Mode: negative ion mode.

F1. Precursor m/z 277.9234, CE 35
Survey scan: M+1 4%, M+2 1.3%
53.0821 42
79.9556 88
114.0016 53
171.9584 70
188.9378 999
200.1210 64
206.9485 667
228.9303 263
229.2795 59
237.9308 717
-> Likely inorganic or metal-containing ion. RT 1577 s.

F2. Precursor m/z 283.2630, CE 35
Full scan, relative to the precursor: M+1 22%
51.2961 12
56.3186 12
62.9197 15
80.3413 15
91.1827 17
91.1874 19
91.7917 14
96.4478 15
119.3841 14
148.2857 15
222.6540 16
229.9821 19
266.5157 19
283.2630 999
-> Composition C18H35O2-; not identified further. This scan alone may not settle the call. RT 1580 s.

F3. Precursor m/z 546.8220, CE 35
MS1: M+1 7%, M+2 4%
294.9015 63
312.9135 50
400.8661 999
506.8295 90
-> Likely inorganic or metal-containing ion. RT 1580 s.

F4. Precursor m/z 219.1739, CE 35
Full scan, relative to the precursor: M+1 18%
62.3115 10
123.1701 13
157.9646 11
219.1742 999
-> Tentative composition C15H23O-. This scan alone may not settle the call. RT 1583 s.

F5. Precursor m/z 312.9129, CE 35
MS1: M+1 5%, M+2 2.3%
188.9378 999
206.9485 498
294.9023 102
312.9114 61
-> Likely inorganic or metal-containing ion. RT 1583 s.

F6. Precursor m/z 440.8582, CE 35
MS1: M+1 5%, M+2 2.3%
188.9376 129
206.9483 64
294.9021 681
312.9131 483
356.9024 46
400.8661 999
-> Likely inorganic or metal-containing ion. RT 1586 s.

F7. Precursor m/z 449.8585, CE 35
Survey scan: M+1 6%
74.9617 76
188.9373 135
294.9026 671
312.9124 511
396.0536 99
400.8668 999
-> Likely inorganic or metal-containing ion. RT 1587 s.

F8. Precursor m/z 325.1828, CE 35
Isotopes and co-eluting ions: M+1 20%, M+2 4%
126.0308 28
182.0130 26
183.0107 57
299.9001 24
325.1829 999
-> Tentative composition C18H29O3S-. This scan alone may not settle the call. RT 1590 s.

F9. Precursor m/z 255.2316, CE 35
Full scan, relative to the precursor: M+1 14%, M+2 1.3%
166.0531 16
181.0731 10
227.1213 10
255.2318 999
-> Tentative composition C16H31O2-. RT 1593 s.

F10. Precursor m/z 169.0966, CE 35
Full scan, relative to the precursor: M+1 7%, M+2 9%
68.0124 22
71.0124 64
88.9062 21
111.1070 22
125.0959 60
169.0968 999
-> Composition C8H13N2O2-; not identified further. This scan alone may not settle the call. RT 1593 s.

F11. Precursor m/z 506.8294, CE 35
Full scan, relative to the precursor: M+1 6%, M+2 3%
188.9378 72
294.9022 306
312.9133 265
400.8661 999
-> Likely inorganic or metal-containing ion. RT 1597 s.

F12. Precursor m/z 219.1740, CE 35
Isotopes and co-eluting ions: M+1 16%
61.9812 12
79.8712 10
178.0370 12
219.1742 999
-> Tentative composition C15H23O-. RT 1607 s.

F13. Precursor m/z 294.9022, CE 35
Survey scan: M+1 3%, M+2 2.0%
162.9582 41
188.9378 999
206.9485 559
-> Likely inorganic or metal-containing ion. RT 1621 s.

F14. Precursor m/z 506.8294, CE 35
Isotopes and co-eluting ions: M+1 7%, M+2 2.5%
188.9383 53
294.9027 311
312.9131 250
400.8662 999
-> Likely inorganic or metal-containing ion. RT 1621 s.

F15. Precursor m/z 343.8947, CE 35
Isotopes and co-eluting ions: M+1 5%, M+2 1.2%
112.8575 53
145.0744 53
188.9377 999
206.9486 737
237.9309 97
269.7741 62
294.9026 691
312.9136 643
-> Likely inorganic or metal-containing ion. RT 1624 s.

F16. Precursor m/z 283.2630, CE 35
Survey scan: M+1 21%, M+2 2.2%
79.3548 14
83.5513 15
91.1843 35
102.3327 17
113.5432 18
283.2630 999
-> Composition C18H35O2-; not identified further. This scan alone may not settle the call. RT 1628 s.

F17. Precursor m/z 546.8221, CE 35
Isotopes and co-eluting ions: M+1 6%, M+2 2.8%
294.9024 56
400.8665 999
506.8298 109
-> Likely inorganic or metal-containing ion. RT 1628 s.

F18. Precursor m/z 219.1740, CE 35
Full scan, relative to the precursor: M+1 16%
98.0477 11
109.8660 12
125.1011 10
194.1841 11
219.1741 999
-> Tentative composition C15H23O-. This scan alone may not settle the call. RT 1631 s.

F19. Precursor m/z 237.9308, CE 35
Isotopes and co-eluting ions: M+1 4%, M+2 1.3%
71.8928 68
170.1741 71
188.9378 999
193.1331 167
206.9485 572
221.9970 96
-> Likely inorganic or metal-containing ion. RT 1631 s.

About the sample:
Sample origin: Mus musculus
MS platform: Thermo Q Exactive Orbitrap
Preparation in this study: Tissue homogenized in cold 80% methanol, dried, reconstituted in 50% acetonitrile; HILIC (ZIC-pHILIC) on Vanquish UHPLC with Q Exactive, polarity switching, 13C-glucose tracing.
Material: placenta
Method: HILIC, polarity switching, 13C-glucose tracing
Genotype: Akita (diabetic dam)
Sample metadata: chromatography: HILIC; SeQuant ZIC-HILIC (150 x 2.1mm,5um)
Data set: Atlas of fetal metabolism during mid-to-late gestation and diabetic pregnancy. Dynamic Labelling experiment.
